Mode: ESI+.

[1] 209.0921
top [50-100%]: [70.0654 [C4H8N+]	109.0764 [C6H9N2+]	124.0397 [C6H6NO2+ loss of C4H7NO]	125.0431	137.1078 [C8H13N2+ loss of C2O3]	209.0924 [C10H13N2O3+ precursor]]
high [15-50%]: [55.0544 [C4H7+]	101.0601 [C5H9O2+]	137.0464	163.0954	181.0980 [C9H13N2O2+ loss of CO]	191.0914]
mid [4-15%]: [59.0494 [C3H7O+]	84.0447 [C4H6NO+]	84.0810 [C5H10N+]	110.0716	114.0917	121.0287 [C7H5O2+ loss of C3H8N2O]	121.0652 [C8H9O+ loss of C2H4N2O2]	163.0871 [C9H11N2O+ loss of CH2O2]	191.0818 [C10H11N2O2+ loss of H2O]	191.1181]
Ion formula probably C10H13N2O3+. This scan alone may not settle the call. Confidence 0.75. Collision energy 30.

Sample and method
Acquired on: Thermo Orbitrap Exploris 480
This injection: extract: 50% methanol, C18 solid phase extraction; material: feces; clinical group: healthy control; condition: Control; chromatography: Reversed phase; CORTECS UPLC T3 (50 x 2.1mm, 1.6um); sample source: Fecal sample
Study: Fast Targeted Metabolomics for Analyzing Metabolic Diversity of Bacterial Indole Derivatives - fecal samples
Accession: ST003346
